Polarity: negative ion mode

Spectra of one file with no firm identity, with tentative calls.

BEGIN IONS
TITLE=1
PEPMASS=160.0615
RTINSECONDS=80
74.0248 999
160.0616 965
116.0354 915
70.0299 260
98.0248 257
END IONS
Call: Likely N-acetyl-threonine, CC(=O)NC(C(=O)O)C(C)O (C6H11NO4, [M-H]-). Class: Carboxylic acids and derivatives. (p = 0.85).
Ranked candidates for C6H11NO4 [M-H]-: 0.85 N-acetyl-threonine, CC(=O)NC(C(=O)O)C(C)O; 0.15 not listed

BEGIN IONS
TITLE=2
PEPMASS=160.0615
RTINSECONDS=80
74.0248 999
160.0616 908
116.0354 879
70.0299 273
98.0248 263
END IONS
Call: Likely N-acetyl-threonine, CC(=O)NC(C(=O)O)C(C)O (C6H11NO4, [M-H]-). Class: Carboxylic acids and derivatives. (p = 0.85).
Ranked candidates for C6H11NO4 [M-H]-: 0.85 N-acetyl-threonine, CC(=O)NC(C(=O)O)C(C)O; 0.15 not listed

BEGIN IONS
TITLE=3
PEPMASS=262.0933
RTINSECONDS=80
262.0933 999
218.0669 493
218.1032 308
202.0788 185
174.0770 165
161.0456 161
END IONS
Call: Mass differences fit CO2 to 218.1032. Best ion formula, uncertain: C10H16NO7-. (p = 0.56).
Ranked candidates for C10H17NO7 [M-H]-: 0.32 CC(O)C(NC(CCCC(=O)O)C(=O)O)C(=O)O; 0.68 not listed

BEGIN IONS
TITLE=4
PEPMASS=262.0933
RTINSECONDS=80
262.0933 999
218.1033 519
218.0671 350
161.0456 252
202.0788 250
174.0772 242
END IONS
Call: Mass differences fit CO2 to 218.1033. Best ion formula, uncertain: C10H16NO7-. (p = 0.56).
Ranked candidates for C10H17NO7 [M-H]-: 0.32 CC(O)C(NC(CCCC(=O)O)C(=O)O)C(=O)O; 0.68 not listed

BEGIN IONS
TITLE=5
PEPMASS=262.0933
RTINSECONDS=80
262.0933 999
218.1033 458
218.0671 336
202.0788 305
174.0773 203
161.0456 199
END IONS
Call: Mass differences fit CO2 to 218.1033. Best ion formula, uncertain: C10H16NO7-. (p = 0.56).
Ranked candidates for C10H17NO7 [M-H]-: 0.32 CC(O)C(NC(CCCC(=O)O)C(=O)O)C(=O)O; 0.68 not listed

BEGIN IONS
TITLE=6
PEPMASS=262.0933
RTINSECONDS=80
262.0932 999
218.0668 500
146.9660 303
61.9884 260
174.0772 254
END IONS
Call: Best ion formula, uncertain: C10H16NO7-. (p = 0.86)

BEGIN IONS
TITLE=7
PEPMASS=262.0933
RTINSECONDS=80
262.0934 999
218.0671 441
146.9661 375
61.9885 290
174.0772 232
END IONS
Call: Best ion formula, uncertain: C10H16NO7-. (p = 0.86)

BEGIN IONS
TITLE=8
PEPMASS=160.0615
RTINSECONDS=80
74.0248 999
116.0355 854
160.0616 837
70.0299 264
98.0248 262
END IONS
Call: Likely N-acetyl-threonine, CC(=O)NC(C(=O)O)C(C)O (C6H11NO4, [M-H]-). Class: Carboxylic acids and derivatives. (p = 0.85).
Ranked candidates for C6H11NO4 [M-H]-: 0.85 N-acetyl-threonine, CC(=O)NC(C(=O)O)C(C)O; 0.15 not listed

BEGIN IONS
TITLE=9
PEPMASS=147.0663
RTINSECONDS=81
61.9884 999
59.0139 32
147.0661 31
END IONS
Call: Ion formula C6H11O4-; adduct and structure open. Some main peaks are unassigned, so the spectrum may be mixed.

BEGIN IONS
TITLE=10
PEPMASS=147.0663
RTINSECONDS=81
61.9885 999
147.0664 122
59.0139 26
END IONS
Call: Ion formula C6H11O4-; adduct and structure open. Some main peaks are unassigned, so the spectrum may be mixed.

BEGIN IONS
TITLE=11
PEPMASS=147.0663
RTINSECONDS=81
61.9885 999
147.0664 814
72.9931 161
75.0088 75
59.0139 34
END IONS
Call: Ion formula C6H11O4-; adduct and structure open.

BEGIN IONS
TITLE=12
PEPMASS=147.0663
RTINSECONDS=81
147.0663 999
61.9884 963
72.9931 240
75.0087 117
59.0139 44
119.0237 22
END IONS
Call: Ion formula C6H11O4-; adduct and structure open.

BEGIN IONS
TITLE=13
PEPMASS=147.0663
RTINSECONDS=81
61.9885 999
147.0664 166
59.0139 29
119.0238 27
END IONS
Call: Ion formula C6H11O4-; adduct and structure open. Some main peaks are unassigned, so the spectrum may be mixed.

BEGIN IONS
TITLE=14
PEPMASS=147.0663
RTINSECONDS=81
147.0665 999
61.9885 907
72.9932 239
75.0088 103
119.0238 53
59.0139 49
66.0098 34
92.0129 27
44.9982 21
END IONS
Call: Ion formula C6H11O4-; adduct and structure open.

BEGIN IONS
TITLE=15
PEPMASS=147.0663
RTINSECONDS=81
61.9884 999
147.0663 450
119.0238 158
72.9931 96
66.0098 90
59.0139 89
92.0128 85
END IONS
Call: Ion formula C6H11O4-; adduct and structure open. Some main peaks are unassigned, so the spectrum may be mixed.
